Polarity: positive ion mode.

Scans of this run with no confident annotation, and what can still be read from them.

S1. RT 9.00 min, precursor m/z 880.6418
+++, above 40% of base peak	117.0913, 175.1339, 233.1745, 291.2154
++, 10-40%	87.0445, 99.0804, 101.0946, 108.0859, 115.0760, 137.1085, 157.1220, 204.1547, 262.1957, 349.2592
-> By mass alone: 117.0913 C6H13O2+, 115.0760 C6H11O2+, 99.0804 C6H11O+, 87.0445 C4H7O2+.

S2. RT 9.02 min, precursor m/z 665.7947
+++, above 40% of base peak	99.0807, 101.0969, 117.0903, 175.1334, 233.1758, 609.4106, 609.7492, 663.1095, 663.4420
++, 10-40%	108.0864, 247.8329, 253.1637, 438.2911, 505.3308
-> By mass alone: 99.0807 C6H11O+.

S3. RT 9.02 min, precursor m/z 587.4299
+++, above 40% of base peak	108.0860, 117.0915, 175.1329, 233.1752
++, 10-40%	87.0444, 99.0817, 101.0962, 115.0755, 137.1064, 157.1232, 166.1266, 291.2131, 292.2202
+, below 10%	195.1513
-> By mass alone: 117.0915 C6H13O2+, 115.0755 C6H11O2+, 101.0962 C6H13O+, 87.0444 C4H7O2+.

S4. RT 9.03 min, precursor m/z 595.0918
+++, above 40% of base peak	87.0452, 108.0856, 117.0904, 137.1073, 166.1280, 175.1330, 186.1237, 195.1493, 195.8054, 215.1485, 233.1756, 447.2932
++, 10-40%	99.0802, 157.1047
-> By mass alone: 137.1073 C8H13N2+.

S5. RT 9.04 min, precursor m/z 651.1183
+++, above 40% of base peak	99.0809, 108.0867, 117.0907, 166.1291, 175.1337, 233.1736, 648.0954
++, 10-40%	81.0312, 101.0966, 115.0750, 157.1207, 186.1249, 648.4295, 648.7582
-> By mass alone: 101.0966 C6H13O+, 99.0809 C6H11O+.

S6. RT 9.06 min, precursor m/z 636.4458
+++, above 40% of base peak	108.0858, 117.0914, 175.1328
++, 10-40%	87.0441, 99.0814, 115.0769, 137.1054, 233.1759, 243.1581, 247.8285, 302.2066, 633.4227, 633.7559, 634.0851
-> By mass alone: 117.0914 C6H13O2+, 87.0441 C4H7O2+.

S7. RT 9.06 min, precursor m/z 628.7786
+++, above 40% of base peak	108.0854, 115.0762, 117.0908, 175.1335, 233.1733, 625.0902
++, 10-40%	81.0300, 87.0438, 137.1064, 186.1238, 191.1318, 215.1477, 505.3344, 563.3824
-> By mass alone: 117.0908 C6H13O2+, 87.0438 C4H7O2+.

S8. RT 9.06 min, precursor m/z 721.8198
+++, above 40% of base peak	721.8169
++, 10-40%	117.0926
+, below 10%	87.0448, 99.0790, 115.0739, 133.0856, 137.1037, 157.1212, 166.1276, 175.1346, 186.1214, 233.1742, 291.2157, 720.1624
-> By mass alone: 87.0448 C4H7O2+.

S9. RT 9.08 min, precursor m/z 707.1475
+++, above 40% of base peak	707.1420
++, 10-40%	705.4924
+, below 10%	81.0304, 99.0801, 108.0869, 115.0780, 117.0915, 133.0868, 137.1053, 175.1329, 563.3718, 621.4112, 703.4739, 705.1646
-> By mass alone: 117.0915 C6H13O2+.

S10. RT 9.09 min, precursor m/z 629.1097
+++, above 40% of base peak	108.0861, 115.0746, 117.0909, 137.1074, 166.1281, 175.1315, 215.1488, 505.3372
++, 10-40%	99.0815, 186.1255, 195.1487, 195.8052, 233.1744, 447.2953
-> By mass alone: 137.1074 C8H13N2+, 117.0909 C6H13O2+.

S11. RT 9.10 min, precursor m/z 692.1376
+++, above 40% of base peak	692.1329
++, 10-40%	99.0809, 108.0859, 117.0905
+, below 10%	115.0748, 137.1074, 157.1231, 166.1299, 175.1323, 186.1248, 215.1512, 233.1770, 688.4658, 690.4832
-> By mass alone: 137.1074 C8H13N2+, 99.0809 C6H11O+.

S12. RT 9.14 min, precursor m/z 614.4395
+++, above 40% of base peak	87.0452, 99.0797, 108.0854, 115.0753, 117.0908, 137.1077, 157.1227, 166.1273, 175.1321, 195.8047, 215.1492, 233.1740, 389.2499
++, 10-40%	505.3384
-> By mass alone: 157.1227 C9H17O2+, 137.1077 C8H13N2+, 117.0908 C6H13O2+, 115.0753 C6H11O2+.

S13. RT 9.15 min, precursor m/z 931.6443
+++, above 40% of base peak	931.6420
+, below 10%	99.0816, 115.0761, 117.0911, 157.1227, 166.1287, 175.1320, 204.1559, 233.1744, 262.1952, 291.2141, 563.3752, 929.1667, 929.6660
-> By mass alone: 157.1227 C9H17O2+, 117.0911 C6H13O2+.

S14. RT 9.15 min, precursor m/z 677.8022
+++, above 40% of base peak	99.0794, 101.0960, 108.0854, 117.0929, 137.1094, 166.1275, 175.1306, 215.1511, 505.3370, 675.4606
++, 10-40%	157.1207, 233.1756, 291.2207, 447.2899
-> By mass alone: 101.0960 C6H13O+.

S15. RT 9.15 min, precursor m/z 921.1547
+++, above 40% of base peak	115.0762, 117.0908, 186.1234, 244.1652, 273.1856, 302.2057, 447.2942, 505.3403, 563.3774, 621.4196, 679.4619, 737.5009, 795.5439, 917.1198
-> By mass alone: 117.0908 C6H13O2+.
